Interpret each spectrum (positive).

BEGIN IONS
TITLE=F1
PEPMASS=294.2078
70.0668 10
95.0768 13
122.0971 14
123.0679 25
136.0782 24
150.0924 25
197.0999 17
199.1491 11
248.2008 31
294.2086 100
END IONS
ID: Best ion formula, uncertain: C17H28NO3+. (p = 0.77). Observed at 3.5 min.
Possible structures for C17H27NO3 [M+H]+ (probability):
8% COc1ccc(NC(CC(C)C)(CC(C)C)C(=O)O)cc1
4% 2-(2-amino-5-methoxyphenyl)decanoic acid, CCCCCCCCC(C(=O)O)c1cc(OC)ccc1N
88% something else
Peak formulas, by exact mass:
70.0668 C4H8N+
122.0971 C8H12N+ (C9H16O3 lost)
150.0924 C9H12NO+ (C8H16O2 lost)
199.1491 C15H19+ (C2H9NO3 lost)
248.2008 C16H26NO+ (CH2O2 lost)
294.2086 precursor

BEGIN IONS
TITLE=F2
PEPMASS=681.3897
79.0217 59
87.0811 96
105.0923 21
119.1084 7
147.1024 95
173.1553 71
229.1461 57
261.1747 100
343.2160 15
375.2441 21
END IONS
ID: Best ion formula, uncertain: C40H55O9+. The selected precursor is its M+2 isotope peak. (p = 0.60). Observed at 4.9 min.

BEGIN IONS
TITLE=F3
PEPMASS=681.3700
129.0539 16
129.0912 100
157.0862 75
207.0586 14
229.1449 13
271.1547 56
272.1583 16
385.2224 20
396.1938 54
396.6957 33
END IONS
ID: [M+H]+ of C32H56O15, probably CCC(C)C(OC(C)=O)C(=O)OC(C(=O)OC(C(=O)OC(C(=O)OCC(O)C(O)C(O)C(O)CO)C(C)CC)C(C)CC)C(C)CC. Likely class: Peptidomimetics. (p = 0.78). Observed at 3.9 min.
Possible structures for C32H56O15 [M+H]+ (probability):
78% CCC(C)C(OC(C)=O)C(=O)OC(C(=O)OC(C(=O)OC(C(=O)OCC(O)C(O)C(O)C(O)CO)C(C)CC)C(C)CC)C(C)CC
4% CCC(C)C(O)C(=O)OC(C(=O)OC(C(=O)OC(C(=O)OCC(O)C(O)C(OC(C)=O)C(O)CO)C(C)CC)C(C)CC)C(C)CC (in silico)
18% something else
Peak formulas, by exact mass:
129.0539 C6H9O3+
129.0912 C7H13O2+ from *C(OC(C)=O)C(C)CC
157.0862 C8H13O3+ from *C(=O)C(OC(C)=O)C(C)CC
229.1449 C12H21O4+
271.1547 C14H23O5+ from *C(=O)C(OC(=O)C(OC(C)=O)C(C)CC)C(C)CC
385.2224 C20H33O7+

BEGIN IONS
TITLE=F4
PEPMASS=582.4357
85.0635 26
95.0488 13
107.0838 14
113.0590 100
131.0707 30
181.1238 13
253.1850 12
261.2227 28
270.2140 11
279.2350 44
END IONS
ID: Best ion formula, uncertain: C33H60NO7+. (p = 0.52). Observed at 4.7 min.
Peak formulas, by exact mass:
85.0635 C5H9O+
95.0488 C6H7O+
107.0838 C8H11+
113.0590 C6H9O2+
131.0707 C6H11O3+
181.1238 C11H17O2+
261.2227 C18H29O+
279.2350 C18H31O2+

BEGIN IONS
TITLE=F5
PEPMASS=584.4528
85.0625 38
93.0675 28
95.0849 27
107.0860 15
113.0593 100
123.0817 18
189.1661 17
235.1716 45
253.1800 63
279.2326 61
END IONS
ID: Best ion formula, uncertain: C33H62NO7+. (p = 0.54). Observed at 4.7 min.
Possible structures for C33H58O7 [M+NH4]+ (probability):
21% Antibiotic X 14889D, CCC(C(=O)C(C)C(O)C(C)C1OC(O)(CC)C(C)CC1C)C1OC(C)(C23OC(C)C(CC)(CC2C)O3)CC1C
4% C=CCC(C)C=C(C)C(O)C(C)C=CCCC(O)C(C)C(O)C(C)C(O)C(C)C1OC(C(C)C(=O)O)CCC1C
75% something else
Peak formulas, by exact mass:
95.0849 C7H11+
107.0860 C8H11+
113.0593 C6H9O2+
123.0817 C8H11O+
235.1716 C15H23O2+
253.1800 C15H25O3+
279.2326 C18H31O2+

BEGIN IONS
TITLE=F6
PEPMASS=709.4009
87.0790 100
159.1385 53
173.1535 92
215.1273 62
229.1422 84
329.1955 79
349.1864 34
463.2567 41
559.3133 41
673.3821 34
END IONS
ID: Ion C34H61O15+, likely [M+H]+ of C34H60O15; structure open. Likely class: Peptidomimetics. (p = 0.80). Observed at 3.9 min.
Possible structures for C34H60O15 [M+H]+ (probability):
44% CCC(C)C(O)C(=O)OC(C(=O)OC(C(=O)OC(C(=O)OC(C(=O)OCC(O)C(O)C(O)CO)C(C)CC)C(C)CC)C(C)CC)C(C)C
3% CCC(C)C(O)C(=O)OC(C(=O)OC(C(=O)OC(C(=O)OC(C(=O)OCC(O)C(O)CO)C(C)C(C)O)C(C)CC)C(C)CC)C(C)CC (in silico)
53% something else
Peak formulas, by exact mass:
87.0790 C5H11O+
159.1385 C9H19O2+
173.1535 C10H21O2+
215.1273 C11H19O4+
229.1422 C12H21O4+
329.1955 C17H29O6+
349.1864 C16H29O8+
463.2567 C22H39O10+
559.3133 C28H47O11+ (C6H14O4 lost)
673.3821 C34H57O13+ (2 H2O lost)

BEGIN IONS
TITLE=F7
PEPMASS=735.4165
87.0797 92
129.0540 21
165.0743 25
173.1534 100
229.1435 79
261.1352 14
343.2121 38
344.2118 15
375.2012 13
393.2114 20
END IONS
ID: Ion formula C36H63O15+; adduct and structure open. Likely class: Peptidomimetics. (p = 0.99). Observed at 3.9 min.
Possible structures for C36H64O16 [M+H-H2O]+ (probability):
30% CCC(C)C(O)C(=O)OC(C(=O)OC(C(=O)OC(C(=O)OC(C(=O)OCC(O)C(O)C(O)C(O)CO)C(C)CC)C(C)CC)C(C)CC)C(C)CC
70% something else
Peak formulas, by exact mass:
87.0797 C5H11O+
129.0540 C6H9O3+
165.0743 C6H13O5+
173.1534 C10H21O2+
229.1435 C12H21O4+
261.1352 C12H21O6+
343.2121 C18H31O6+
375.2012 C18H31O8+
393.2114 C18H33O9+

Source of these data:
MS platform: Maxis II HD Bruker q-TOF
Run type: standard
Material: 2-[(2-hydroxy-3-methylbutanoyl)amino]-4-methylpentanoic acid
Dataset: NIH NGC Natural Products 2406 Standards analyzed by untargeted LC-MS/MS in positive ionization mode - part 1
MassIVE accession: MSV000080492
